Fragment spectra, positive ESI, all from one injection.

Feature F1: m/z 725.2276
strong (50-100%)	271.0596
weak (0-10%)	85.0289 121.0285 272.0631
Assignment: Likely Ligustroflavone, CC1OC(OCC2OC(Oc3cc(O)c4c(=O)cc(-c5ccc(O)cc5)oc4c3)C(OC3OC(C)C(O)C(O)C3O)C(O)C2O)C(O)C(O)C1O or a close isomer (C33H40O18, [M+H]+). Likely class: Flavonoids. Confidence 0.83. CE 27.5.
Ranked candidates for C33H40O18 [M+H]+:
  Ligustroflavone, CC1OC(OCC2OC(Oc3cc(O)c4c(=O)cc(-c5ccc(O)cc5)oc4c3)C(OC3OC(C)C(O)C(O)C3O)C(O)C2O)C(O)C(O)C1O (0.18)
  not listed (0.82)
Peak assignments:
  271.0596 C15H11O5+

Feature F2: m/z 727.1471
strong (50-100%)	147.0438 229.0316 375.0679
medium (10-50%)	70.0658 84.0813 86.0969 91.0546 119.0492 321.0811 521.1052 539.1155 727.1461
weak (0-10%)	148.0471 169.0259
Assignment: Low-mass fragments fit 91.0546 C7H7+, 86.0969 C5H12N+, 84.0813 C5H10N+. Commonly read as 91.0546 (benzyl or tropylium), though other structures fit. CE 27.5.

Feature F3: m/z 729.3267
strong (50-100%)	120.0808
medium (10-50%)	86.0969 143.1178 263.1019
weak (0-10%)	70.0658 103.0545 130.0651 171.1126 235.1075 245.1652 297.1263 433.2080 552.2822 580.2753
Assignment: Best ion formula, uncertain: C35H49N6O9S+. Confidence 0.55. CE 27.5.
Peak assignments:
  70.0658 C4H8N+
  86.0969 C5H12N+
  103.0545 C8H7+
  120.0808 C8H10N+
  143.1178 C7H15N2O+
  171.1126 C8H15N2O2+
  235.1075 C12H15N2O3+
  263.1019 C11H13N5O3+•
  552.2822 C29H38N5O6+

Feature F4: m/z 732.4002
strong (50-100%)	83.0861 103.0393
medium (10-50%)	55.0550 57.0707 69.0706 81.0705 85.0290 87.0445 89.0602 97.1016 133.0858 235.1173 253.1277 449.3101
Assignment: Best ion formula, uncertain: C32H62NO17+. Confidence 0.58. CE 27.5.
Peak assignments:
  55.0550 C4H7+
  57.0707 C4H9+
  69.0706 C5H9+
  81.0705 C6H9+
  83.0861 C6H11+
  85.0290 C4H5O2+
  87.0445 C4H7O2+
  89.0602 C4H9O2+
  97.1016 C7H13+
  103.0393 C4H7O3+
  133.0858 C6H13O3+
  235.1173 C10H19O6+
  253.1277 C10H21O7+
  449.3101 C23H45O8+

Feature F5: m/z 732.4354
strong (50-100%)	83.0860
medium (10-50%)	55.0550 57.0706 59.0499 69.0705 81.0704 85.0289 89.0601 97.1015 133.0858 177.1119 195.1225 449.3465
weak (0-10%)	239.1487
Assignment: Tentative formulas, best first: C33H66NO16+ (81% of fragment height). Low-mass fragments fit 133.0858 C6H13O3+, 97.1015 C7H13+, 89.0601 C4H9O2+, 85.0289 C4H5O2+, 83.0860 C6H11+, 81.0704 C6H9+, 69.0705 C5H9+. Commonly read as 133.0858 (polyethylene glycol unit), 89.0601 (polyethylene glycol unit), though other structures fit. CE 27.5.

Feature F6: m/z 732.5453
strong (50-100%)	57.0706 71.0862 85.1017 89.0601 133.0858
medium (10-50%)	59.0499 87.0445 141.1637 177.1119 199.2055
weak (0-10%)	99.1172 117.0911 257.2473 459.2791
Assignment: Likely formula C36H74O13 ([M+NH4]+, ion C36H78NO13+). Likely class: Organooxygen compounds. Confidence 0.88. CE 27.5.
Ranked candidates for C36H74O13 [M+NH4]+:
  CCCCCCCCCCCCOCCOCCOCCOCCOCCOCCOCCOCCOCCOCCOCCOCCO (0.46)
  not listed (0.54)
Peak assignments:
  57.0706 C4H9+
  59.0499 C3H7O+
  71.0862 C5H11+
  85.1017 C6H13+
  87.0445 C4H7O2+
  89.0601 C4H9O2+
  99.1172 C7H15+
  117.0911 C6H13O2+
  133.0858 C6H13O3+
  141.1637 C10H21+
  177.1119 C8H17O4+
  199.2055 C13H27O+
  257.2473 C16H33O2+
  459.2791 C20H43O11+

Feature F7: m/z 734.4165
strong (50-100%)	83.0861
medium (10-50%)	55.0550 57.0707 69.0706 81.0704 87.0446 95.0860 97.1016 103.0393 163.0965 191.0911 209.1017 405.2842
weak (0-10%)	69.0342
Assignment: Tentative formulas, best first: C32H64NO17+ (70% of fragment height); C43H61NO7P+ (70% of fragment height). Low-mass fragments fit 103.0393 C4H7O3+, 97.1016 C7H13+, 95.0860 C7H11+, 87.0446 C4H7O2+, 83.0861 C6H11+, 81.0704 C6H9+. CE 27.5.

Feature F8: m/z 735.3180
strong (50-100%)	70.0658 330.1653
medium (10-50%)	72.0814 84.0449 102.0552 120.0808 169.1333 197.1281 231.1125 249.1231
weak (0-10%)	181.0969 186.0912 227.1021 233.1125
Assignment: Low-mass fragments fit 120.0808 C8H10N+, 102.0552 C4H8NO2+, 84.0449 C4H6NO+, 72.0814 C4H10N+, 70.0658 C4H8N+. Commonly read as 120.0808 (phenylalanine immonium), 84.0449 (glutamate or glutamine fragment), 70.0658 (proline immonium), though other structures fit. CE 27.5.

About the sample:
Source given for the study: Polygonatum cyrtonema
MS platform: Q Exactive
Project: Reference metabolome of Polygonatum cyrtonema, several tissues, redundant spectra removed
